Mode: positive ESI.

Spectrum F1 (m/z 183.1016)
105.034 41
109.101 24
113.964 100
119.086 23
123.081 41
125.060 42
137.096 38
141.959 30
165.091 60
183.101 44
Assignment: Low-mass fragments fit 137.096 C9H13O+, 125.060 C7H9O2+, 123.081 C8H11O+, 119.086 C9H11+, 109.101 C8H13+. No confident formula. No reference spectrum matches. RT 263 s.

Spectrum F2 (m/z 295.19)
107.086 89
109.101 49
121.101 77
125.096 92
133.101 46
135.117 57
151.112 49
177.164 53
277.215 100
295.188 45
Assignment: Low-mass fragments fit 151.112 C10H15O+, 135.117 C10H15+, 125.096 C8H13O+, 109.101 C8H13+, 107.086 C8H11+. No confident formula. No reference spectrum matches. RT 261 s.

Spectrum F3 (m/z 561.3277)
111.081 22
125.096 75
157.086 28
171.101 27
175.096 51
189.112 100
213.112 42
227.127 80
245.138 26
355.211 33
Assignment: Low-mass fragments fit 157.086 C8H13O3+, 125.096 C8H13O+, 111.081 C7H11O+. No confident formula. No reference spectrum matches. RT 272 s.

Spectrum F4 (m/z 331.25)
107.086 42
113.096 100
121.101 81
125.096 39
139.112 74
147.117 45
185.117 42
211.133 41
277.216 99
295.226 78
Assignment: Low-mass fragments fit 139.112 C9H15O+, 125.096 C8H13O+, 113.096 C7H13O+, 107.086 C8H11+. No confident formula. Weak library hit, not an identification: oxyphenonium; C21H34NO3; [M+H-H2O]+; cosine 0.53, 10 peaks. RT 263 s.

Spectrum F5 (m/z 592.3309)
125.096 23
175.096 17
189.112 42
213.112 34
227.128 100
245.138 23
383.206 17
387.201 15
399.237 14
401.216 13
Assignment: Low-mass fragments fit 125.096 C8H13O+. No confident formula. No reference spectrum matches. RT 269 s.

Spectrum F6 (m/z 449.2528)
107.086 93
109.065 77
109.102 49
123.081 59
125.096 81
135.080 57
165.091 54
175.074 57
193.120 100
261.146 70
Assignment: Low-mass fragments fit 135.080 C9H11O+, 125.096 C8H13O+, 123.081 C8H11O+, 109.102 C8H13+, 109.065 C7H9O+, 107.086 C8H11+. No confident formula. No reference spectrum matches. RT 265 s.

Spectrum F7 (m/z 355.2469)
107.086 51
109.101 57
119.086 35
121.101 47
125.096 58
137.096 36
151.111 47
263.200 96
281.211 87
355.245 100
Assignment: Low-mass fragments fit 151.111 C10H15O+, 137.096 C9H13O+, 125.096 C8H13O+, 119.086 C9H11+, 109.101 C8H13+, 107.086 C8H11+. No confident formula. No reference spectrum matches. RT 270 s.

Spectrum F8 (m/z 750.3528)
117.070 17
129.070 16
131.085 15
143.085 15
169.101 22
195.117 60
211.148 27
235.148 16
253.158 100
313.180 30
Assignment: Low-mass fragments fit 169.101 C13H13+, 143.085 C11H11+, 131.085 C10H11+, 129.070 C10H9+, 117.070 C9H9+. No confident formula. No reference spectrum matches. RT 270 s.

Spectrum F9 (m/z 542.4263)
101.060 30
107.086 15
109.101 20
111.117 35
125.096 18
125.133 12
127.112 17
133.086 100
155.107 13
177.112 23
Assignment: Low-mass fragments fit 155.107 C9H15O2+, 127.112 C8H15O+, 125.133 C9H17+, 125.096 C8H13O+, 111.117 C8H15+, 109.101 C8H13+, 107.086 C8H11+, 101.060 C5H9O2+. No confident formula. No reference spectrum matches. RT 273 s.

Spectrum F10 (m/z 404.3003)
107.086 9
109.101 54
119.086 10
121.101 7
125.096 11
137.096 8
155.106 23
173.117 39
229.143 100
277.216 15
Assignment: Low-mass fragments fit 173.117 C9H17O3+, 155.106 C9H15O2+, 137.096 C9H13O+, 125.096 C8H13O+, 119.086 C9H11+, 109.101 C8H13+, 107.086 C8H11+. No confident formula. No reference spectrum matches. RT 268 s.

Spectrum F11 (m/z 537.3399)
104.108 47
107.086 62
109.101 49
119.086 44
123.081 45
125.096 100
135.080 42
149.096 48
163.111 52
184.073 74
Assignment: Low-mass fragments fit 149.096 C10H13O+, 135.080 C9H11O+, 125.096 C8H13O+, 123.081 C8H11O+, 119.086 C9H11+, 109.101 C8H13+, 107.086 C8H11+, 104.108 C5H14NO+. No confident formula. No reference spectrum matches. RT 263 s.

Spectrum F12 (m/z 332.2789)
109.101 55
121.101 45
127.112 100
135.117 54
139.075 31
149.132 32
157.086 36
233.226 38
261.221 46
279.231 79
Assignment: Low-mass fragments fit 127.112 C8H15O+, 109.101 C8H13+. No confident formula. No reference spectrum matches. RT 269 s.

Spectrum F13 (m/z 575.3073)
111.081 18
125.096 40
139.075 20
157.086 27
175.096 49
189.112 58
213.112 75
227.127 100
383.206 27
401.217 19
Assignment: Low-mass fragments fit 157.086 C8H13O3+, 125.096 C8H13O+, 111.081 C7H11O+. No confident formula. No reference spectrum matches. RT 268 s.

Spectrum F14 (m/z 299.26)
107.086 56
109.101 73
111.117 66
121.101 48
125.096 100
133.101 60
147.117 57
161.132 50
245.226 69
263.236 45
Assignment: Low-mass fragments fit 125.096 C8H13O+, 111.117 C8H15+, 109.101 C8H13+. No confident formula. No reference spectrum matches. RT 273 s.

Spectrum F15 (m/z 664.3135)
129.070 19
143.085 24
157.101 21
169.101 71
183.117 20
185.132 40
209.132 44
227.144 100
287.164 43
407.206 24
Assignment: Low-mass fragments fit 169.101 C13H13+, 157.101 C12H13+, 143.085 C11H11+, 129.070 C10H9+. No confident formula. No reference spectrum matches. RT 264 s.

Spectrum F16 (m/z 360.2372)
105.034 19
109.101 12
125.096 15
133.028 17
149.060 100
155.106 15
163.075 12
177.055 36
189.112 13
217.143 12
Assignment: Low-mass fragments fit 155.106 C9H15O2+, 125.096 C8H13O+, 109.101 C8H13+. No confident formula. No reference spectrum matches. RT 271 s.

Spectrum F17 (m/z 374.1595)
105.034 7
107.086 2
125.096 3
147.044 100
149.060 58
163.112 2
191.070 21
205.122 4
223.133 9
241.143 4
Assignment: No confident formula. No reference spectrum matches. RT 271 s.

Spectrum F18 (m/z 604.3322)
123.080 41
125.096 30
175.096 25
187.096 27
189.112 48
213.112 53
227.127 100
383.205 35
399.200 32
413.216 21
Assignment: Low-mass fragments fit 125.096 C8H13O+, 123.080 C8H11O+. No confident formula. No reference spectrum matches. RT 271 s.

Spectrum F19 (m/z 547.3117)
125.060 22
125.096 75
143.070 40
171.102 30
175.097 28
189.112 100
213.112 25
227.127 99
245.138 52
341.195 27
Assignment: Low-mass fragments fit 171.102 C9H15O3+, 143.070 C7H11O3+, 125.096 C8H13O+, 125.060 C7H9O2+. No confident formula. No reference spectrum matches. RT 264 s.

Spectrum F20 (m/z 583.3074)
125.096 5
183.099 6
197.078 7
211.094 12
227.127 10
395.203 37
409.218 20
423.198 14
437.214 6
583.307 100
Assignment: Low-mass fragments fit 125.096 C8H13O+. No confident formula. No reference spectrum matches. RT 273 s.

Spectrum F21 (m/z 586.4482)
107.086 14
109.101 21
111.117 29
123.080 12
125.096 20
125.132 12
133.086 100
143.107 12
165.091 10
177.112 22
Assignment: Low-mass fragments fit 143.107 C8H15O2+, 125.132 C9H17+, 125.096 C8H13O+, 123.080 C8H11O+, 111.117 C8H15+, 109.101 C8H13+, 107.086 C8H11+. No confident formula. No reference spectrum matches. RT 270 s.

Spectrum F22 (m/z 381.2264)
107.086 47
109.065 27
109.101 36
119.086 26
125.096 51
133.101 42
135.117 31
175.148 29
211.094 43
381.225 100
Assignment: Low-mass fragments fit 135.117 C10H15+, 125.096 C8H13O+, 119.086 C9H11+, 109.101 C8H13+, 109.065 C7H9O+, 107.086 C8H11+. No confident formula. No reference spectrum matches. RT 265 s.

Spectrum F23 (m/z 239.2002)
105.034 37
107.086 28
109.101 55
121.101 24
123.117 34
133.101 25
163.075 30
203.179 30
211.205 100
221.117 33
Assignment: Low-mass fragments fit 123.117 C9H15+, 109.101 C8H13+, 107.086 C8H11+. No confident formula. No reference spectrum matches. RT 271 s.

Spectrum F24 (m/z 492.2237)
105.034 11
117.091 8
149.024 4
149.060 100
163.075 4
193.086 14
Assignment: Low-mass fragments fit 117.091 C6H13O2+. No confident formula. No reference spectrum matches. RT 274 s.

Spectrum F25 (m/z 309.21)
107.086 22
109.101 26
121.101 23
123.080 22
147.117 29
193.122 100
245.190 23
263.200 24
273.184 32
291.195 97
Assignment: Low-mass fragments fit 147.117 C11H15+, 109.101 C8H13+, 107.086 C8H11+. No confident formula. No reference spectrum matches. RT 270 s.

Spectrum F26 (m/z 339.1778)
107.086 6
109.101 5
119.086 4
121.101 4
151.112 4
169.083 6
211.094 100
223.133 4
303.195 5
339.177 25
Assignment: Low-mass fragments fit 109.101 C8H13+, 107.086 C8H11+. No confident formula. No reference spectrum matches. RT 272 s.

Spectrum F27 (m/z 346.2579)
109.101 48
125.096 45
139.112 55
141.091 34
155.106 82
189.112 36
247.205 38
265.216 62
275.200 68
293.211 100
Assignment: Low-mass fragments fit 155.106 C9H15O2+, 139.112 C9H15O+, 125.096 C8H13O+, 109.101 C8H13+. No confident formula. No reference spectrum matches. RT 275 s.

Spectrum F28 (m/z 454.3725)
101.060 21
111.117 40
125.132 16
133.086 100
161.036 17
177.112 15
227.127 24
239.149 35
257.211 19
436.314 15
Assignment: Low-mass fragments fit 125.132 C9H17+, 111.117 C8H15+, 101.060 C5H9O2+. No confident formula. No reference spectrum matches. RT 275 s.

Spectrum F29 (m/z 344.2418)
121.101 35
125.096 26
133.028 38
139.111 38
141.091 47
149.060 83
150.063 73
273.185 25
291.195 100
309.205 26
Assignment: Low-mass fragments fit 141.091 C8H13O2+, 139.111 C9H15O+, 125.096 C8H13O+. No confident formula. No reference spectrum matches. RT 275 s.

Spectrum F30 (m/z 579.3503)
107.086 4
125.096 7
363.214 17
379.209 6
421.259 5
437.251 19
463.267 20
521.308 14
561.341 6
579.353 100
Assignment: Low-mass fragments fit 125.096 C8H13O+, 107.086 C8H11+. No confident formula. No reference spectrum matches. RT 270 s.

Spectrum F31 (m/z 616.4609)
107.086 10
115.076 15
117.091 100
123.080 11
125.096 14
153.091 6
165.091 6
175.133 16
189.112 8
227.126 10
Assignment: Low-mass fragments fit 125.096 C8H13O+, 123.080 C8H11O+, 117.091 C6H13O2+, 115.076 C6H11O2+, 107.086 C8H11+. No confident formula. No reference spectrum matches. RT 270 s.

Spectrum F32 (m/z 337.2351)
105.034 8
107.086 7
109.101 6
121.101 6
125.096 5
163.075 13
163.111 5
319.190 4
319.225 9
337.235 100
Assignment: Low-mass fragments fit 163.111 C11H15O+, 125.096 C8H13O+, 109.101 C8H13+, 107.086 C8H11+. No confident formula. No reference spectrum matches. RT 264 s.

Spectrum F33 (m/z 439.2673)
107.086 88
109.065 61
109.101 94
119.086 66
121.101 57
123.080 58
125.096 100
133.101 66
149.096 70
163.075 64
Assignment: Low-mass fragments fit 149.096 C10H13O+, 125.096 C8H13O+, 123.080 C8H11O+, 119.086 C9H11+, 109.101 C8H13+, 109.065 C7H9O+, 107.086 C8H11+. No confident formula. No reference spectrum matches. RT 262 s.

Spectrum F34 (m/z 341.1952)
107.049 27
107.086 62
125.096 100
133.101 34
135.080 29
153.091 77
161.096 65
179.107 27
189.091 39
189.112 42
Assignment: Low-mass fragments fit 135.080 C9H11O+, 125.096 C8H13O+, 107.086 C8H11+, 107.049 C7H7O+. No confident formula. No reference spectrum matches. RT 263 s.

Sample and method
The study covers: Homo sapiens, Felis catus
Instrument: qExactive
Study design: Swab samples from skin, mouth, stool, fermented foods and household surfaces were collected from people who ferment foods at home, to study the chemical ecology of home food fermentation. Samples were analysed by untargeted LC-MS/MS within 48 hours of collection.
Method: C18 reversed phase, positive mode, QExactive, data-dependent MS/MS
Extract: 70% methanol swab extract
Title: Fermentation Festival Samples GNPS
Tags: Fermentation
Accession: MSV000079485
